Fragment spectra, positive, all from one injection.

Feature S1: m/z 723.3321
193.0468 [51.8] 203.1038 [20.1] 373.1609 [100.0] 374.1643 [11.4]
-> Ion formula probably C38H52NaO12+. Elutes at 3.8 min.
Peak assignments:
  193.0468 = C8H10NaO4+
  203.1038 = C11H16NaO2+
  373.1609 = C19H26NaO6+

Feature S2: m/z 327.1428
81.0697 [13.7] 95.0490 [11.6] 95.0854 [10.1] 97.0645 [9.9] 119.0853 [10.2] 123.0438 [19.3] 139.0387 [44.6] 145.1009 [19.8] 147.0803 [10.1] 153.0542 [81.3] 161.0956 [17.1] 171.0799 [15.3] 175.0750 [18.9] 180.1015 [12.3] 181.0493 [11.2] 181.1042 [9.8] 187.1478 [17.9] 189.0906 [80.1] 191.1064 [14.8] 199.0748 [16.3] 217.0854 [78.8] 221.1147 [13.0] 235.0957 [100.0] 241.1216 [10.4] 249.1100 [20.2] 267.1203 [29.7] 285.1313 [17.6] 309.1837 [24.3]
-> C16H23O7+; most likely C16H22O7 as [M+H]+. No structure assigned. A better scan would help confirm this. Elutes at 3.8 min.
Peak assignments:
  81.0697 = C6H9+
  95.0490 = C6H7O+
  95.0854 = C7H11+
  97.0645 = C6H9O+
  119.0853 = C9H11+
  123.0438 = C7H7O2+
  139.0387 = C7H7O3+ (loss of C9H16O4)
  145.1009 = C11H13+ (loss of C5H10O7)
  147.0803 = C10H11O+ (loss of C6H12O6)
  153.0542 = C8H9O3+ (loss of C8H14O4)
  161.0956 = C11H13O+ (loss of C5H10O6)
  171.0799 = C12H11O+ (loss of C4H12O6)
  175.0750 = C11H11O2+ (loss of C5H12O5)
  181.0493 = C9H9O4+ (loss of C7H14O3)
  187.1478 = C14H19+ (loss of C2H4O7)
  189.0906 = C12H13O2+ (loss of C4H10O5)
  191.1064 = C12H15O2+ (loss of C4H8O5)
  199.0748 = C13H11O2+ (loss of C3H12O5)
  217.0854 = C13H13O3+ (loss of C3H10O4)
  235.0957 = C13H15O4+ (loss of C3H8O3)

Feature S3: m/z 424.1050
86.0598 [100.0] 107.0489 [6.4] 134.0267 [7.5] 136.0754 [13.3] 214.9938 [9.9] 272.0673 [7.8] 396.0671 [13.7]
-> Tentative formulas, best first: C19H22NO8S+ 0.89. By mass alone: 136.0754 C8H10NO+, 107.0489 C7H7O+, 86.0598 C4H8NO+. Elutes at 3.8 min.

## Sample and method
Organism: Alternaria
Acquired on: Q Exactive
This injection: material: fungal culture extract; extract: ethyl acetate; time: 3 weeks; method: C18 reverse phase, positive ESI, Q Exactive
Title: Chemical and Genetic Fungal Diversity
